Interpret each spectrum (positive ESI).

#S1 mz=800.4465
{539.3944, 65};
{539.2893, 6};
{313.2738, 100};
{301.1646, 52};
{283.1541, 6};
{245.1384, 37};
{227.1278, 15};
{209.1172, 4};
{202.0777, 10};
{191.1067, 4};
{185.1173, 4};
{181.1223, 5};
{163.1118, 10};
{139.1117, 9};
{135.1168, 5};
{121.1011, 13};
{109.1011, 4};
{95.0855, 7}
A weak lead: SQDG 28:2;O3, C37H66O15S, [M+NH4]+. (p = 0.75). Retention 625 s.
Peak assignments: 95.0855 = C7H11+; 109.1011 = C8H13+; 135.1168 = C10H15+; 139.1117 = C9H15O+; 163.1118 = C11H15O+; 181.1223 = C11H17O2+; 209.1172 = C12H17O3+; 227.1278 = C12H19O4+; 245.1384 = C12H21O5+; 283.1541 = C15H23O5+; 301.1646 = C15H25O6+; 313.2738 = C19H37O3+; 539.2893 = C25H47O10S+; 539.3944 = C31H55O7+

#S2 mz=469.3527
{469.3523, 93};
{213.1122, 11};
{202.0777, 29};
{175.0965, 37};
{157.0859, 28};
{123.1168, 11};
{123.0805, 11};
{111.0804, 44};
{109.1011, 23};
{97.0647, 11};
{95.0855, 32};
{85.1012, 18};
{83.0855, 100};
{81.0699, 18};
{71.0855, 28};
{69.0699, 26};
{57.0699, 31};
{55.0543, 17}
Tentative composition C27H49O6+. (p = 0.88). Retention 631 s.
Peak assignments: 55.0543 = C4H7+; 57.0699 = C4H9+; 69.0699 = C5H9+; 71.0855 = C5H11+; 81.0699 = C6H9+; 83.0855 = C6H11+; 85.1012 = C6H13+; 95.0855 = C7H11+; 97.0647 = C6H9O+; 109.1011 = C8H13+; 111.0804 = C7H11O+; 157.0859 = C8H13O3+; 175.0965 = C8H15O4+; 213.1122 = C11H17O4+; 469.3523 = C27H49O6+ precursor

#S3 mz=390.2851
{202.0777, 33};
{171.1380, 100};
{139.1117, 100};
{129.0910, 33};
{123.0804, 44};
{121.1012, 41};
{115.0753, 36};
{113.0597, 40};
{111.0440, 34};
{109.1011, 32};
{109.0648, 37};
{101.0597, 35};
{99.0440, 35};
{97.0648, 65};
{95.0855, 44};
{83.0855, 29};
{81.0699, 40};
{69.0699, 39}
Tentative composition C20H40NO6+. (p = 0.60). Retention 634 s.
Peak assignments: 69.0699 = C5H9+; 81.0699 = C6H9+; 83.0855 = C6H11+; 95.0855 = C7H11+; 97.0648 = C6H9O+; 99.0440 = C5H7O2+; 101.0597 = C5H9O2+; 109.0648 = C7H9O+; 109.1011 = C8H13+; 111.0440 = C6H7O2+; 113.0597 = C6H9O2+; 115.0753 = C6H11O2+; 129.0910 = C7H13O2+; 139.1117 = C9H15O+; 171.1380 = C10H19O2+
Chance of each structure for C20H36O6 [M+NH4]+: 0.10 CCC1OC(=O)C(C)C(O)CC(O)C(C)CC(C)C(=O)C(C)C(O)C1C; 0.09 8,8a-Deoxyoleandolide, CC1CC(C)C(O)C(C)C(O)C(C)C(=O)OC(C)C(C)C(O)C(C)C1=O; 0.04 CCC1OC(=O)C(C)C(O)C(C)C(O)C(C)CC(C)C(=O)CC(O)C1C; 0.77 something else

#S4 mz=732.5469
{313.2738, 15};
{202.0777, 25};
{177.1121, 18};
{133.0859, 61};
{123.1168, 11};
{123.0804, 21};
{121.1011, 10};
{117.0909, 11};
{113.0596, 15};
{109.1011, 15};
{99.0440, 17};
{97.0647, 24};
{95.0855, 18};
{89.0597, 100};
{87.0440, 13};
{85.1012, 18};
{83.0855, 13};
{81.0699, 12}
C36H78NO13+; most likely C36H74O13 as [M+NH4]+. No structure assigned. (p = 0.75). Retention 631 s.
Peak assignments: 81.0699 = C6H9+; 83.0855 = C6H11+; 85.1012 = C6H13+; 87.0440 = C4H7O2+; 89.0597 = C4H9O2+; 95.0855 = C7H11+; 97.0647 = C6H9O+; 99.0440 = C5H7O2+; 109.1011 = C8H13+; 113.0596 = C6H9O2+; 117.0909 = C6H13O2+; 133.0859 = C6H13O3+; 177.1121 = C8H17O4+; 313.2738 = C19H37O3+
Chance of each structure for C36H74O13 [M+NH4]+: 0.38 CCCCCCCCCCCCOCCOCCOCCOCCOCCOCCOCCOCCOCCOCCOCCOCCO; 0.62 something else

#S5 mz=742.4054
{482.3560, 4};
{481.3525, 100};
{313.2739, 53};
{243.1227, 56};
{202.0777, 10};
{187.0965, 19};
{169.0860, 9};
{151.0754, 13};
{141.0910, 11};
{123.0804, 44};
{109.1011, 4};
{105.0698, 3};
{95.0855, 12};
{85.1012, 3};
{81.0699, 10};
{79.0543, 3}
By mass alone: 169.0860 C9H13O3+, 151.0754 C9H11O2+, 141.0910 C8H13O2+, 95.0855 C7H11+, 81.0699 C6H9+. No formula scored well. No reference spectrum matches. Retention 624 s.

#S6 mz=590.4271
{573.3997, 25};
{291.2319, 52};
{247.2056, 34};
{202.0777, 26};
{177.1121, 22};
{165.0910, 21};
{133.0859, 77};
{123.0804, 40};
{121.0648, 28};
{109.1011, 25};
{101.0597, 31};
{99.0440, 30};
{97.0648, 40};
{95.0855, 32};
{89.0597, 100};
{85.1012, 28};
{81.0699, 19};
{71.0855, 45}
Tentative composition C31H60NO9+. (p = 0.58). Retention 621 s.
Peak assignments: 71.0855 = C5H11+; 81.0699 = C6H9+; 85.1012 = C6H13+; 95.0855 = C7H11+; 97.0648 = C6H9O+; 99.0440 = C5H7O2+; 101.0597 = C5H9O2+; 109.1011 = C8H13+; 121.0648 = C8H9O+; 165.0910 = C10H13O2+; 247.2056 = C17H27O+; 291.2319 = C19H31O2+; 573.3997 = C31H57O9+ loss of NH3
Chance of each structure for C31H56O9 [M+NH4]+: 0.44 CCCCCCCCCc1ccc(OCCOCCOCCOCCOCCOCCOCCOCCO)cc1; 0.56 something else

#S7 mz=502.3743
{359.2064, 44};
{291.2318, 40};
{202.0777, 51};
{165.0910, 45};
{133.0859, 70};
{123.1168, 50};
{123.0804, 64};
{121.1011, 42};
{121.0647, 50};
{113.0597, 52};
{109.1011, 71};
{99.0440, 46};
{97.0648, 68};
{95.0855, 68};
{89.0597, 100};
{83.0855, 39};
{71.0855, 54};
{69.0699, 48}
C27H52NO7+; most likely C27H48O7 as [M+NH4]+. No structure assigned. This scan alone may not settle the call. (p = 0.86). Retention 625 s.
Peak assignments: 69.0699 = C5H9+; 71.0855 = C5H11+; 83.0855 = C6H11+; 95.0855 = C7H11+; 97.0648 = C6H9O+; 99.0440 = C5H7O2+; 109.1011 = C8H13+; 113.0597 = C6H9O2+; 121.0647 = C8H9O+; 165.0910 = C10H13O2+; 359.2064 = C18H31O7+
Chance of each structure for C27H48O7 [M+NH4]+: 0.17 CCCCCCC(C)(C)c1ccc(OCCOCCOCCOCCOCCOCCO)cc1; 0.11 CCCCCCCCCc1ccc(OCCOCCOCCOCCOCCOCCO)cc1; 0.72 something else

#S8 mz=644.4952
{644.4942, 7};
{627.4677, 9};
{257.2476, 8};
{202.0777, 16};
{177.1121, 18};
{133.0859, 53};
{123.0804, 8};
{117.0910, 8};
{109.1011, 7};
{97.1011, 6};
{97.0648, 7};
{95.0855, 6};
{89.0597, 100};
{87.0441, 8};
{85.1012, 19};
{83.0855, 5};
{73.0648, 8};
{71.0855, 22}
[M+NH4]+ of C32H66O11; a weak lead is CCCCCCCCCCCCOCCOCCOCCOCCOCCOCCOCCOCCOCCOCCO or something close to it. (p = 0.63). Retention 634 s.
Peak assignments: 71.0855 = C5H11+; 73.0648 = C4H9O+; 83.0855 = C6H11+; 85.1012 = C6H13+; 87.0441 = C4H7O2+; 89.0597 = C4H9O2+; 95.0855 = C7H11+; 97.0648 = C6H9O+; 97.1011 = C7H13+; 109.1011 = C8H13+; 117.0910 = C6H13O2+; 133.0859 = C6H13O3+; 177.1121 = C8H17O4+; 257.2476 = C16H33O2+; 627.4677 = C32H67O11+ loss of NH3; 644.4942 = C32H70NO11+ precursor
Chance of each structure for C32H66O11 [M+NH4]+: 0.63 CCCCCCCCCCCCOCCOCCOCCOCCOCCOCCOCCOCCOCCOCCO; 0.03 CC(C)CC(C)CC(CC(C)C)OCCOCCOCCOCCOCCOCCOCCOCCOCCOCCO; 0.34 something else

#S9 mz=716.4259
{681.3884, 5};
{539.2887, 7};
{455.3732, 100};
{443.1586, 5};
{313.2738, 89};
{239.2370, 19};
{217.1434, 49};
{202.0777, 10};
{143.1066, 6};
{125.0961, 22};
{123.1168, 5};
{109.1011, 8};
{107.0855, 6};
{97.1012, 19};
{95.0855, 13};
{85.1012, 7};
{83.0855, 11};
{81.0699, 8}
By mass alone: 143.1066 C8H15O2+, 125.0961 C8H13O+, 109.1011 C8H13+, 107.0855 C8H11+, 97.1012 C7H13+, 95.0855 C7H11+, 85.1012 C6H13+, 83.0855 C6H11+, 81.0699 C6H9+. No formula scored well. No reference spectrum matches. Retention 628 s.

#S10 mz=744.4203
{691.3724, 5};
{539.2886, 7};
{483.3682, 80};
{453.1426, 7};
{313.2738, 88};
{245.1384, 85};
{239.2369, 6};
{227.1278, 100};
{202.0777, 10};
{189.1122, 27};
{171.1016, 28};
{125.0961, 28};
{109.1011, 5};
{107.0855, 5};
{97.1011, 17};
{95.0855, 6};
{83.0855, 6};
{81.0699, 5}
A weak lead: SQDG 25:1;O2, C34H62O14S, [M+NH4]+. (p = 0.90). Retention 627 s.
Peak assignments: 81.0699 = C6H9+; 83.0855 = C6H11+; 95.0855 = C7H11+; 97.1011 = C7H13+; 107.0855 = C8H11+; 109.1011 = C8H13+; 125.0961 = C8H13O+; 171.1016 = C9H15O3+; 189.1122 = C9H17O4+; 227.1278 = C12H19O4+; 239.2369 = C16H31O+; 245.1384 = C12H21O5+; 313.2738 = C19H37O3+; 483.3682 = C28H51O6+; 539.2886 = C25H47O10S+; 691.3724 = C34H59O12S+ loss of 2 H2O + NH3

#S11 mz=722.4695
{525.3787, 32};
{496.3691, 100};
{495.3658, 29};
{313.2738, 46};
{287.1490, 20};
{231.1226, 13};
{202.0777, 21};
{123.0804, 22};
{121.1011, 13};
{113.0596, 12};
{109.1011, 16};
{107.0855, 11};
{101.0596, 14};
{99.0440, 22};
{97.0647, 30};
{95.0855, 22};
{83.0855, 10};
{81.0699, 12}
C36H68NO13+; most likely C36H64O13 as [M+NH4]+. No structure assigned. This scan alone may not settle the call. (p = 0.83). Retention 628 s.
Peak assignments: 81.0699 = C6H9+; 83.0855 = C6H11+; 95.0855 = C7H11+; 97.0647 = C6H9O+; 99.0440 = C5H7O2+; 101.0596 = C5H9O2+; 107.0855 = C8H11+; 109.1011 = C8H13+; 113.0596 = C6H9O2+; 231.1226 = C11H19O5+; 287.1490 = C14H23O6+; 313.2738 = C19H37O3+; 525.3787 = C30H53O7+

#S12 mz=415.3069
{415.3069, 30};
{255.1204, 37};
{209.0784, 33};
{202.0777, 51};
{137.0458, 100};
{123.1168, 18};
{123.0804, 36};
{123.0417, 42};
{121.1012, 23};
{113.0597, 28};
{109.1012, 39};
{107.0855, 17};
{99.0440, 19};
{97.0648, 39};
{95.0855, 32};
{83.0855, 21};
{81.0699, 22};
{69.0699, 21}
By mass alone: 137.0458 C5H5N4O+, 113.0597 C6H9O2+, 109.1012 C8H13+, 107.0855 C8H11+, 99.0440 C5H7O2+, 97.0648 C6H9O+, 95.0855 C7H11+, 83.0855 C6H11+, 81.0699 C6H9+, 69.0699 C5H9+. No formula scored well. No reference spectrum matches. Retention 625 s.

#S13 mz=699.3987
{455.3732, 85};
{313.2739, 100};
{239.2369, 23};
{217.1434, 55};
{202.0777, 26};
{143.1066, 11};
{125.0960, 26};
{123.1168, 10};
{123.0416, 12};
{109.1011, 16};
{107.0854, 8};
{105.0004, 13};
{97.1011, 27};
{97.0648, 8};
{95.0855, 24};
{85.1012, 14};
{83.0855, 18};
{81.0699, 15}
By mass alone: 143.1066 C8H15O2+, 125.0960 C8H13O+, 109.1011 C8H13+, 107.0854 C8H11+, 97.1011 C7H13+, 97.0648 C6H9O+, 95.0855 C7H11+, 85.1012 C6H13+, 83.0855 C6H11+, 81.0699 C6H9+. Candidate ion formulas, none certain: C42H55N2O7+, score 0.15. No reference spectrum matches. Retention 629 s.

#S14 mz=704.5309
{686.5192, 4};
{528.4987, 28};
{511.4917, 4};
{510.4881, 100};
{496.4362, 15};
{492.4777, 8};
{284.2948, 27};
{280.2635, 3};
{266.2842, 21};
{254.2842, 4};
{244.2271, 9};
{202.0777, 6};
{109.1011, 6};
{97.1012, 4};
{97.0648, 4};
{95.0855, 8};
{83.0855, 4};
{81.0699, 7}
[M+H]+ of C38H73NO10; a weak lead is Alpha-Galactouronosylceramide II, CCCCCCCCCCCCCCCC(O)C(COC1OC(C(=O)O)C(O)C(O)C1O)NC(=O)C(O)CCCCCCCCCCCC or something close to it. (p = 0.67). Retention 631 s.
Peak assignments: 81.0699 = C6H9+; 83.0855 = C6H11+; 95.0855 = C7H11+; 109.1011 = C8H13+; 244.2271 = C14H30NO2+; 254.2842 = C17H36N+; 266.2842 = C18H36N+; 284.2948 = C18H38NO+; 492.4777 = C32H62NO2+; 496.4362 = C30H58NO4+; 510.4881 = C32H64NO3+; 528.4987 = C32H66NO4+; 686.5192 = C38H72NO9+ loss of H2O
Chance of each structure for C38H73NO10 [M+H]+: 0.67 Alpha-Galactouronosylceramide II, CCCCCCCCCCCCCCCC(O)C(COC1OC(C(=O)O)C(O)C(O)C1O)NC(=O)C(O)CCCCCCCCCCCC; 0.33 something else

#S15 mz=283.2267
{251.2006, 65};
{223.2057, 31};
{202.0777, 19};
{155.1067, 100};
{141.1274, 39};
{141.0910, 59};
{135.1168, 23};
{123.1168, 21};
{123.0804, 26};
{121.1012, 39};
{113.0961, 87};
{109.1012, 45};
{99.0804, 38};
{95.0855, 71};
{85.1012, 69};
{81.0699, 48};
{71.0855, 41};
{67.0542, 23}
A weak lead: FA 16:2;O methyl ester, C17H30O3, [M+H]+. (p = 0.60). Retention 630 s.
Peak assignments: 67.0542 = C5H7+; 71.0855 = C5H11+; 81.0699 = C6H9+; 85.1012 = C6H13+; 95.0855 = C7H11+; 99.0804 = C6H11O+; 109.1012 = C8H13+; 113.0961 = C7H13O+; 135.1168 = C10H15+; 141.0910 = C8H13O2+; 141.1274 = C9H17O+; 155.1067 = C9H15O2+; 223.2057 = C15H27O+ loss of C2H4O2; 251.2006 = C16H27O2+ loss of CH4O

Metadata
Source given for the study: environmental samples
Extract: PPL solid-phase extraction
Material: algae extract 45% in marine DOM
Method: laboratory 19
Project: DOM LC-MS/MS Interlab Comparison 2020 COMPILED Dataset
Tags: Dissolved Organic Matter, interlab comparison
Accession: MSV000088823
